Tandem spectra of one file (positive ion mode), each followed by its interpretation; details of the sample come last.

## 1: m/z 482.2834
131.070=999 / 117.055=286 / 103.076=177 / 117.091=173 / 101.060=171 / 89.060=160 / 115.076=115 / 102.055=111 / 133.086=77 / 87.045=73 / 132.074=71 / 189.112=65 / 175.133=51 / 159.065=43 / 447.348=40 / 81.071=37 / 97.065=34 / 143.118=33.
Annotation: Low-mass fragments fit 117.091 C6H13O2+, 117.055 C5H9O3+, 115.076 C6H11O2+, 103.076 C5H11O2+, 102.055 C4H8NO2+, 101.060 C5H9O2+, 89.060 C4H9O2+, 87.045 C4H7O2+. Often a marker: 89.060 (polyethylene glycol unit); isomers are possible. Retention time: 3.8 min.

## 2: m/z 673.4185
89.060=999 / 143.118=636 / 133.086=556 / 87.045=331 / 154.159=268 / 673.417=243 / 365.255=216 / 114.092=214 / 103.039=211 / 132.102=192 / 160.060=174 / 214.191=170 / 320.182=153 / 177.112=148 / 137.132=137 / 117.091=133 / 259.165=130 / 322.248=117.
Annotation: Low-mass fragments fit 154.159 C10H20N+, 137.132 C10H17+, 117.091 C6H13O2+, 114.092 C6H12NO+, 103.039 C4H7O3+, 89.060 C4H9O2+, 87.045 C4H7O2+. Often a marker: 89.060 (polyethylene glycol unit); isomers are possible. Retention time: 3.8 min.

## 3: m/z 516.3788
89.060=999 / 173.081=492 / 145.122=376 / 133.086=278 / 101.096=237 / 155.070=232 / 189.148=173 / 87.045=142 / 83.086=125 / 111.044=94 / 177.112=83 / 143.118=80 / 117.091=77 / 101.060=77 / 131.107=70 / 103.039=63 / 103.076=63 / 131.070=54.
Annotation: Low-mass fragments fit 117.091 C6H13O2+, 111.044 C6H7O2+, 103.076 C5H11O2+, 103.039 C4H7O3+, 101.096 C6H13O+, 101.060 C5H9O2+, 89.060 C4H9O2+, 87.045 C4H7O2+, 83.086 C6H11+. Often a marker: 89.060 (polyethylene glycol unit); isomers are possible. Retention time: 3.8 min.

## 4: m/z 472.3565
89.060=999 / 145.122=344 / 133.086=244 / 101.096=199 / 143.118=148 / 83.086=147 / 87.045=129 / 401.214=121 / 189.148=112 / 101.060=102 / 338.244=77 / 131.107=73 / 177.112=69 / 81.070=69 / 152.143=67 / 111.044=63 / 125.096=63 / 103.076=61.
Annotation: Low-mass fragments fit 152.143 C10H18N+, 125.096 C8H13O+, 111.044 C6H7O2+, 103.076 C5H11O2+, 101.096 C6H13O+, 101.060 C5H9O2+, 89.060 C4H9O2+, 87.045 C4H7O2+, 83.086 C6H11+, 81.070 C6H9+. Often a marker: 89.060 (polyethylene glycol unit); isomers are possible. Retention time: 3.8 min.

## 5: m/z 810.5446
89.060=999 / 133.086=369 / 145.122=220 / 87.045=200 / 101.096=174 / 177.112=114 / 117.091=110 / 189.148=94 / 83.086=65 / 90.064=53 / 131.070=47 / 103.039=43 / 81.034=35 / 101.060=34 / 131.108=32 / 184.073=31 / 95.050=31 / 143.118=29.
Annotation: Low-mass fragments fit 117.091 C6H13O2+, 101.096 C6H13O+, 89.060 C4H9O2+, 87.045 C4H7O2+, 83.086 C6H11+. Often a marker: 89.060 (polyethylene glycol unit); isomers are possible. Retention time: 3.8 min.

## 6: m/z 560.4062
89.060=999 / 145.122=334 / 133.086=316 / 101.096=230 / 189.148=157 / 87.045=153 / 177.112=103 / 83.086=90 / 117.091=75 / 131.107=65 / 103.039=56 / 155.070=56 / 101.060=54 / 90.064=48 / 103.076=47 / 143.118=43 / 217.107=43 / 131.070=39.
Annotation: Low-mass fragments fit 131.107 C7H15O2+, 117.091 C6H13O2+, 103.039 C4H7O3+, 101.096 C6H13O+, 101.060 C5H9O2+, 89.060 C4H9O2+, 87.045 C4H7O2+, 83.086 C6H11+. Often a marker: 89.060 (polyethylene glycol unit); isomers are possible. Candidate ion formulas, none certain: C30H59NO6P+, score 0.45. Retention time: 3.8 min.

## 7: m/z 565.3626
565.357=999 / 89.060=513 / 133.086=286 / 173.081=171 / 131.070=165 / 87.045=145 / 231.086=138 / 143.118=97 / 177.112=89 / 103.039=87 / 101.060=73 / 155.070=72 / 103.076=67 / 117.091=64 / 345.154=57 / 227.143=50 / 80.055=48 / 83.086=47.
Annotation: Low-mass fragments fit 117.091 C6H13O2+, 103.076 C5H11O2+, 103.039 C4H7O3+, 101.060 C5H9O2+, 89.060 C4H9O2+, 87.045 C4H7O2+, 83.086 C6H11+. Often a marker: 89.060 (polyethylene glycol unit); isomers are possible. Retention time: 3.8 min.

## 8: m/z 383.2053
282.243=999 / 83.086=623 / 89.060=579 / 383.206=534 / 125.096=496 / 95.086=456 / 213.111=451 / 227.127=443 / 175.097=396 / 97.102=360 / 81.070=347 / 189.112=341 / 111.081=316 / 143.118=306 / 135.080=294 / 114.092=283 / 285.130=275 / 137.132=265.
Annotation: Low-mass fragments fit 137.132 C10H17+, 125.096 C8H13O+, 114.092 C6H12NO+, 111.081 C7H11O+, 97.102 C7H13+, 95.086 C7H11+, 89.060 C4H9O2+, 83.086 C6H11+, 81.070 C6H9+. Often a marker: 89.060 (polyethylene glycol unit); isomers are possible. Retention time: 3.8 min.

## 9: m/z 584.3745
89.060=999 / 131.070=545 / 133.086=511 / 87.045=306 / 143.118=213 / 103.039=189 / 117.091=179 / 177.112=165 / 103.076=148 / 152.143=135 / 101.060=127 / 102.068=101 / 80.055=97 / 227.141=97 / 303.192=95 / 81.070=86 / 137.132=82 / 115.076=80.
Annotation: Low-mass fragments fit 152.143 C10H18N+, 137.132 C10H17+, 117.091 C6H13O2+, 115.076 C6H11O2+, 103.076 C5H11O2+, 103.039 C4H7O3+, 101.060 C5H9O2+, 89.060 C4H9O2+, 87.045 C4H7O2+, 81.070 C6H9+. Often a marker: 89.060 (polyethylene glycol unit); isomers are possible. Retention time: 3.8 min.

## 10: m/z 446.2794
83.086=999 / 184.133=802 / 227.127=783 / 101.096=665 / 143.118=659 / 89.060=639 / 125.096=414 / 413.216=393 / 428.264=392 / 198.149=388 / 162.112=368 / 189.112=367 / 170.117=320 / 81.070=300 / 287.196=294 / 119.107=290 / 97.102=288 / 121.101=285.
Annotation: Low-mass fragments fit 121.101 C9H13+, 119.107 C6H15O2+, 101.096 C6H13O+, 97.102 C7H13+, 89.060 C4H9O2+, 83.086 C6H11+, 81.070 C6H9+. Often a marker: 89.060 (polyethylene glycol unit); isomers are possible. Retention time: 3.9 min.

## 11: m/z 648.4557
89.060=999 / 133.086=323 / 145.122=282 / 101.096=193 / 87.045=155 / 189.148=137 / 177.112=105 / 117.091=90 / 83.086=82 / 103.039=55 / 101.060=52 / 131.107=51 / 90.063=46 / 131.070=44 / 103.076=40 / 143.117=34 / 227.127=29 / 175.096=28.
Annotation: Best ion formula, uncertain: C30H66NO13+. Estimated probability 0.59. Retention time: 3.9 min.
Peak formulas, by exact mass: 83.086: C6H11+; 87.045: C4H7O2+; 89.060: C4H9O2+; 101.060: C5H9O2+; 101.096: C6H13O+; 103.039: C4H7O3+; 103.076: C5H11O2+; 117.091: C6H13O2+; 131.107: C7H15O2+; 145.122: C8H17O2+; 189.148: C10H21O3+

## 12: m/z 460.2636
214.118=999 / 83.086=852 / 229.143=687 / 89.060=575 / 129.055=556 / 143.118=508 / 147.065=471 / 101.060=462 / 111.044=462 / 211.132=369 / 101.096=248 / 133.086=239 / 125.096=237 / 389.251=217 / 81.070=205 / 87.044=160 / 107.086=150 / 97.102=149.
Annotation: Low-mass fragments fit 125.096 C8H13O+, 111.044 C6H7O2+, 107.086 C8H11+, 101.096 C6H13O+, 101.060 C5H9O2+, 97.102 C7H13+, 89.060 C4H9O2+, 87.044 C4H7O2+, 83.086 C6H11+, 81.070 C6H9+. Often a marker: 89.060 (polyethylene glycol unit); isomers are possible. Retention time: 3.9 min.

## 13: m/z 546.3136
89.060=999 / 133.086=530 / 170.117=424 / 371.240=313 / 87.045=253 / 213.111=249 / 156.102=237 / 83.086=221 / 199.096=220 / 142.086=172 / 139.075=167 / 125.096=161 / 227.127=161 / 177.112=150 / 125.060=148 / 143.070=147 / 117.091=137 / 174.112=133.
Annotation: Low-mass fragments fit 125.060 C7H9O2+, 117.091 C6H13O2+, 89.060 C4H9O2+, 87.045 C4H7O2+, 83.086 C6H11+. Often a marker: 89.060 (polyethylene glycol unit); isomers are possible. Retention time: 3.9 min.

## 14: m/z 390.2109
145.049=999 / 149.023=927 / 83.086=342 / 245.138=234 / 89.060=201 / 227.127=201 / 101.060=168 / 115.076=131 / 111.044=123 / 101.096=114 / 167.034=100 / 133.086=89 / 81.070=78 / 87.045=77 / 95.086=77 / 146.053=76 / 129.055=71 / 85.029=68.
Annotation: Ion C18H32NO8+, likely [M+NH4]+ of C18H28O8; structure open. This scan alone may not settle the call. Estimated probability 0.70. Retention time: 3.9 min.
Peak formulas, by exact mass: 81.070: C6H9+; 83.086: C6H11+; 85.029: C4H5O2+; 87.045: C4H7O2+; 89.060: C4H9O2+; 95.086: C7H11+; 101.060: C5H9O2+; 101.096: C6H13O+; 111.044: C6H7O2+; 115.076: C6H11O2+; 129.055: C6H9O3+; 145.049: C6H9O4+; 149.023: C8H5O3+; 167.034: C8H7O4+; 245.138: C12H21O5+

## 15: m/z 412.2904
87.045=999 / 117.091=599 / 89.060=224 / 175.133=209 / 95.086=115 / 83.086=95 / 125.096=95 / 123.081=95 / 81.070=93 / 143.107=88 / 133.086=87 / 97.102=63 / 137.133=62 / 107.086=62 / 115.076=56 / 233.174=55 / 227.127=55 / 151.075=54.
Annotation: Ion C19H42NO8+, likely [M+NH4]+ of C19H38O8; structure open. Estimated probability 0.76. Retention time: 3.9 min.
Peak formulas, by exact mass: 81.070: C6H9+; 83.086: C6H11+; 87.045: C4H7O2+; 89.060: C4H9O2+; 95.086: C7H11+; 97.102: C7H13+; 107.086: C8H11+; 115.076: C6H11O2+; 117.091: C6H13O2+; 123.081: C8H11O+; 125.096: C8H13O+; 137.133: C10H17+; 143.107: C8H15O2+; 151.075: C9H11O2+; 175.133: C9H19O3+; 233.174: C12H25O4+

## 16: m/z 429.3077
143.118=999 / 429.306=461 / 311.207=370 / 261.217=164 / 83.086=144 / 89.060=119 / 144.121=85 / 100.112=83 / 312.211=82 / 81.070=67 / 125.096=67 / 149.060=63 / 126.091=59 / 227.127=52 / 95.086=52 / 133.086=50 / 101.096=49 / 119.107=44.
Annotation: Low-mass fragments fit 126.091 C7H12NO+, 125.096 C8H13O+, 100.112 C6H14N+, 95.086 C7H11+, 89.060 C4H9O2+, 83.086 C6H11+, 81.070 C6H9+. Candidate ion formulas, none certain: C21H41N4O5+, score 0.14. Retention time: 3.9 min.

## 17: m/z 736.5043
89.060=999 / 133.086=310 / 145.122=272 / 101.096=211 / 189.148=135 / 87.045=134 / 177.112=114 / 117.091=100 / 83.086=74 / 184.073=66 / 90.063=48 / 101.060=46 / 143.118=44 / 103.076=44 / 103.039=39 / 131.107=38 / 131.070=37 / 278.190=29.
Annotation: Low-mass fragments fit 117.091 C6H13O2+, 101.096 C6H13O+, 89.060 C4H9O2+, 87.045 C4H7O2+, 83.086 C6H11+. Often a marker: 89.060 (polyethylene glycol unit); isomers are possible. Retention time: 3.9 min.

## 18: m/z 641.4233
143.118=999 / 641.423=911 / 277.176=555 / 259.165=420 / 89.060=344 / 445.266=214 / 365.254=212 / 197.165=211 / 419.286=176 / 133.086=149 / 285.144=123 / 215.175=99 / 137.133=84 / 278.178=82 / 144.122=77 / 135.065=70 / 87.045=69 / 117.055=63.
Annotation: Low-mass fragments fit 137.133 C10H17+, 117.055 C5H9O3+, 89.060 C4H9O2+, 87.045 C4H7O2+. Often a marker: 89.060 (polyethylene glycol unit); isomers are possible. Retention time: 3.9 min.

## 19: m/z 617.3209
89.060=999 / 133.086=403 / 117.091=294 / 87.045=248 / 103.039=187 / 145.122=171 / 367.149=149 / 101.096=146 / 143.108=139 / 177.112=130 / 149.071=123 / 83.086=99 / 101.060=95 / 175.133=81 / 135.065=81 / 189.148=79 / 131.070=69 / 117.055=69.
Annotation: Low-mass fragments fit 117.091 C6H13O2+, 117.055 C5H9O3+, 103.039 C4H7O3+, 101.096 C6H13O+, 101.060 C5H9O2+, 89.060 C4H9O2+, 87.045 C4H7O2+, 83.086 C6H11+. Often a marker: 89.060 (polyethylene glycol unit); isomers are possible. Retention time: 3.9 min.

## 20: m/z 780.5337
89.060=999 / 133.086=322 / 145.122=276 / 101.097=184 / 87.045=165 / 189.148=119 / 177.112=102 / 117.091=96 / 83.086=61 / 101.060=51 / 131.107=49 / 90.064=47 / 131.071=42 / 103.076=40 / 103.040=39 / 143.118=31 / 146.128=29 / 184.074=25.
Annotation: Low-mass fragments fit 117.091 C6H13O2+, 101.097 C6H13O+, 101.060 C5H9O2+, 89.060 C4H9O2+, 87.045 C4H7O2+, 83.086 C6H11+. Often a marker: 89.060 (polyethylene glycol unit); isomers are possible. Retention time: 3.9 min.

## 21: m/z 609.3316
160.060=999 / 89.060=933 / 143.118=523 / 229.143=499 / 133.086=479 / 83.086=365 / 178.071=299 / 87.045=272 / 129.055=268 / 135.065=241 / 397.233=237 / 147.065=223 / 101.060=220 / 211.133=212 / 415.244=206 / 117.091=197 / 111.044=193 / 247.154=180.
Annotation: Low-mass fragments fit 129.055 C6H9O3+, 117.091 C6H13O2+, 111.044 C6H7O2+, 101.060 C5H9O2+, 89.060 C4H9O2+, 87.045 C4H7O2+, 83.086 C6H11+. Often a marker: 89.060 (polyethylene glycol unit); isomers are possible. Retention time: 3.9 min.

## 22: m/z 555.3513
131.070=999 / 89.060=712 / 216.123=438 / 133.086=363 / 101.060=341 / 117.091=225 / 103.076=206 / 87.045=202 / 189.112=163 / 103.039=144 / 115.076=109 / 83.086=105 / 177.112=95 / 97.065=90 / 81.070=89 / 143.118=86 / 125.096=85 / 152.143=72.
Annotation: Low-mass fragments fit 152.143 C10H18N+, 125.096 C8H13O+, 117.091 C6H13O2+, 115.076 C6H11O2+, 103.076 C5H11O2+, 103.039 C4H7O3+, 101.060 C5H9O2+, 97.065 C6H9O+, 89.060 C4H9O2+, 87.045 C4H7O2+, 83.086 C6H11+, 81.070 C6H9+. Often a marker: 89.060 (polyethylene glycol unit); isomers are possible. Retention time: 3.9 min.

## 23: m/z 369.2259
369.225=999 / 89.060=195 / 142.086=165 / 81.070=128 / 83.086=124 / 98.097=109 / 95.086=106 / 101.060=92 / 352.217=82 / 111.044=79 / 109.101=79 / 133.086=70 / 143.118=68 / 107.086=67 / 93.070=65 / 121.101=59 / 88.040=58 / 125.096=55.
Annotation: Low-mass fragments fit 125.096 C8H13O+, 121.101 C9H13+, 111.044 C6H7O2+, 109.101 C8H13+, 107.086 C8H11+, 101.060 C5H9O2+, 98.097 C6H12N+, 95.086 C7H11+, 93.070 C7H9+, 89.060 C4H9O2+, 88.040 C3H6NO2+, 83.086 C6H11+, 81.070 C6H9+. Often a marker: 89.060 (polyethylene glycol unit); isomers are possible. Retention time: 4.0 min.

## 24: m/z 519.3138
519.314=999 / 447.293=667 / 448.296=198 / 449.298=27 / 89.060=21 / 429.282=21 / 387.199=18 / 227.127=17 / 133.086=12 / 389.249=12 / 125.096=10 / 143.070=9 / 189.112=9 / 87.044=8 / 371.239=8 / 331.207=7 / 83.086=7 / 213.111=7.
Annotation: Ion C24H48NaO10+, likely [M+Na]+ of C24H48O10; structure open. Class: Carboxylic acids and derivatives. Estimated probability 0.84. Retention time: 4.0 min.
Peak formulas, by exact mass: 447.293: C21H44NaO8+ (loss of C3H4O2); 519.314: C24H48NaO10+ (precursor)
Chance of each structure for C24H48O10 [M+Na]+: CC(O)COC(C)COC(C)COC(C)COC(C)COC(C)COC(C)COCCC(=O)O, p=0.22; CC(O)COC(C)COC(C)COC(C)COC(C)COC(C)COC(C)COC(C)C(=O)O (in silico), p=0.04; CCCCCCCOCCOCCOCCOCCOCCOCCOCCOCCC(=O)O, p=0.03; CC(CO)OCC(C)OCC(C)OCC(C)OCC(C)OCC(C)OCC(C)OCCC(=O)O (in silico), p=0.03; not listed, p=0.68

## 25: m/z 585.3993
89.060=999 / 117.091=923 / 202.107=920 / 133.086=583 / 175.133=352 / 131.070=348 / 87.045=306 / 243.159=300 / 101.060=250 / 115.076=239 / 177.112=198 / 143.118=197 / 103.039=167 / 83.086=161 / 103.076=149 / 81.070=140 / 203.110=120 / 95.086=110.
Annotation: Low-mass fragments fit 117.091 C6H13O2+, 115.076 C6H11O2+, 103.076 C5H11O2+, 103.039 C4H7O3+, 101.060 C5H9O2+, 95.086 C7H11+, 89.060 C4H9O2+, 87.045 C4H7O2+, 83.086 C6H11+, 81.070 C6H9+. Often a marker: 89.060 (polyethylene glycol unit); isomers are possible. Retention time: 4.0 min.

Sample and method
Listed for the study as a whole: Homo sapiens, environmental samples
Acquired on: Orbitrap (Q-Exactive)
Preparation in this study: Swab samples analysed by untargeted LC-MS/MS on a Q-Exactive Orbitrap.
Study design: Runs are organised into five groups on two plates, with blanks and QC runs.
This injection: material: swab
